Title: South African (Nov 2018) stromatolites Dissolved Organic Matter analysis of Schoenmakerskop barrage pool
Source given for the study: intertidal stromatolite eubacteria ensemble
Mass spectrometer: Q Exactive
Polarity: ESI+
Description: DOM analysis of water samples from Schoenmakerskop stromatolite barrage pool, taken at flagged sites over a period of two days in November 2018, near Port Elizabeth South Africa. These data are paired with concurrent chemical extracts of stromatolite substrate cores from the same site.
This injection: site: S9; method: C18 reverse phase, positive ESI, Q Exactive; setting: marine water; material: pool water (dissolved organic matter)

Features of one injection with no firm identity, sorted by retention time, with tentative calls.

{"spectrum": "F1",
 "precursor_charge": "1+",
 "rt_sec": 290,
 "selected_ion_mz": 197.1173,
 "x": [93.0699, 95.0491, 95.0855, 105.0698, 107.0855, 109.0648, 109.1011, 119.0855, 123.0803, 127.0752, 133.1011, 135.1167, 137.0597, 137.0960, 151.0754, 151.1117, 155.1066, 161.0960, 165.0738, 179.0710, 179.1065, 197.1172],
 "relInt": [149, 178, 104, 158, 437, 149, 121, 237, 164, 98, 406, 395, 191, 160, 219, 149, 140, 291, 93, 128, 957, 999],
 "ion": ["C7H9+", "C6H7O+", "C7H11+", "C8H9+", "C8H11+", "C7H9O+", "C8H13+", "C9H11+", "C8H11O+", "C7H11O2+", "C10H13+", "C10H15+", "C8H9O2+", "C9H13O+", "C9H11O2+", "C10H15O+", "C9H15O2+", "C11H13O+", "", "", "C11H15O2+", "C11H17O3+ precursor"]}
Interpretation: Likely Loliolide, CC1(C)CC(O)CC2(C)OC(=O)C=C12 or a close isomer (C11H16O3, [M+H]+). Likely class: Benzofurans.
Candidates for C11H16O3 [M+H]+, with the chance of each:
Loliolide, CC1(C)CC(O)CC2(C)OC(=O)C=C12, p=0.41
not listed, p=0.59

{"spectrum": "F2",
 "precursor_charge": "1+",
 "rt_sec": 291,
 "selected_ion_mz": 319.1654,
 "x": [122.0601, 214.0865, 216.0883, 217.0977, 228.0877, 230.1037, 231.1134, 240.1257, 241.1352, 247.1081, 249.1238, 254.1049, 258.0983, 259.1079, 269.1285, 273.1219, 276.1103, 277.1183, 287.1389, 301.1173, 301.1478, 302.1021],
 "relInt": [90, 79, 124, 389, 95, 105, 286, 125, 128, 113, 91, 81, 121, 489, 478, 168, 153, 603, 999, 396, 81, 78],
 "ion": ["C7H8NO+", "C13H12NO2+", "C12H12N2O2+•", "C12H13N2O2+", "", "", "C13H15N2O2+", "C15H16N2O+•", "", "C13H15N2O3+", "C13H17N2O3+", "", "", "C14H15N2O3+", "C16H17N2O2+", "", "C14H16N2O4+•", "C14H17N2O4+", "C16H19N2O3+", "", "", ""]}
Interpretation: Ion formula probably C17H23N2O4+. This scan alone may not settle the call.

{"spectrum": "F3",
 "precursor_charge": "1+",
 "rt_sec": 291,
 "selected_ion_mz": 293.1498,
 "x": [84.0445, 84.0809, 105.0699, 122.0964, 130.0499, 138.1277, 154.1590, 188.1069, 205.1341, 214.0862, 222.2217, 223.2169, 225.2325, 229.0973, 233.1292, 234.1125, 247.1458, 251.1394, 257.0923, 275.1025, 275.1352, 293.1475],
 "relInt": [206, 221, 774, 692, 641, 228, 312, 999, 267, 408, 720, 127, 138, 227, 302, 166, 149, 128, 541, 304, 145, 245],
 "ion": ["C4H6NO+", "C5H10N+", "C8H9+", "C8H12N+", "C5H8NO3+", "C9H16N+", "", "C12H14NO+", "C12H17N2O+", "C13H12NO2+", "", "", "", "C13H13N2O2+", "C13H17N2O2+", "C13H16NO3+", "", "C13H19N2O3+", "", "", "", "C15H21N2O4+ precursor"]}
Interpretation: Tentatively 2-acetamido-5-oxo-5-(2-phenylethylamino)pentanoic acid, CC(=O)NC(CCC(=O)NCCc1ccccc1)C(=O)O (C15H20N2O4, [M+H]+). Likely class: Carboxylic acids and derivatives.
Candidates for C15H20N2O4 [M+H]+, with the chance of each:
2-acetamido-5-oxo-5-(2-phenylethylamino)pentanoic acid, CC(=O)NC(CCC(=O)NCCc1ccccc1)C(=O)O, p=0.65
not listed, p=0.35
